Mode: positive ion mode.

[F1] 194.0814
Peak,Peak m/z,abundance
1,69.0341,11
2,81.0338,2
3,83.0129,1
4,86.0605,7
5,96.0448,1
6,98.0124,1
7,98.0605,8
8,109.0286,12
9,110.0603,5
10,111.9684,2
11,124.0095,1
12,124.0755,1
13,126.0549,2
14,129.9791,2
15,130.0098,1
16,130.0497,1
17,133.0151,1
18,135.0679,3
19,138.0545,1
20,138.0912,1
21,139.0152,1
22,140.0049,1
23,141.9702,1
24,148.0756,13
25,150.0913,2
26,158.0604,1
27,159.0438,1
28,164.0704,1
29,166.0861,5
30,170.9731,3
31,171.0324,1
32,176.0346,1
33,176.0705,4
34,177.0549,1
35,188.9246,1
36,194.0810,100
Likely formula C10H11NO3 ([M+H]+, ion C10H12NO3+). RT = 1.1 min.
Assigned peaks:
- m/z 194.0810 precursor
- m/z 177.0549 C10H9O3+
- m/z 176.0705 C10H10NO2+
- m/z 166.0861 C9H12NO2+
- m/z 164.0704 C9H10NO2+
- m/z 159.0438 C10H7O2+
- m/z 158.0604 C10H8NO+
- m/z 150.0913 C9H12NO+
- m/z 148.0756 C9H10NO+
- m/z 138.0912 C8H12NO+
- m/z 138.0545 C7H8NO2+
- m/z 135.0679 C8H9NO+•
- m/z 130.0497 C5H8NO3+
- m/z 126.0549 C6H8NO2+
- m/z 124.0755 C7H10NO+
- m/z 110.0603 C6H8NO+
- m/z 109.0286 C6H5O2+
- m/z 98.0605 C5H8NO+
- m/z 96.0448 C5H6NO+
- m/z 86.0605 C4H8NO+
- m/z 83.0129 C4H3O2+
- m/z 81.0338 C5H5O+
- m/z 69.0341 C4H5O+
Chance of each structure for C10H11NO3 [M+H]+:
- O=C1CCCN1c1cc(O)ccc1O (in silico) (0.17)
- something else (0.83)

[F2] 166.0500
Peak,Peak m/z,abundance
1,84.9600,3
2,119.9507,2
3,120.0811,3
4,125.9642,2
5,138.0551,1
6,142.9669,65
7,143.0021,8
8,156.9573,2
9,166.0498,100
Tentative composition C8H8NO3+. This spectrum alone may not be enough to confirm it. RT = 1.1 min

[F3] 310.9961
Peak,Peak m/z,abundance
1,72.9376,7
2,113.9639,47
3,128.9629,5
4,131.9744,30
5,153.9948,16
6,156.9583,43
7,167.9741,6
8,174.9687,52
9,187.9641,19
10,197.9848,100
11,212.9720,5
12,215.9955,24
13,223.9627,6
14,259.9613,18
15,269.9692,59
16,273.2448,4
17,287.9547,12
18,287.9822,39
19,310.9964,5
Likely inorganic or metal-containing ion. RT = 1.1 min

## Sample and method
Organism: Solanum
Acquired on: Q Exactive Plus
Preparation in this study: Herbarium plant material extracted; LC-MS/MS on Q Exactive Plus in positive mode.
Method: positive mode, Q Exactive Plus
Material: herbarium plant specimen
Project: RFA Herbarium Solanum samples 2018
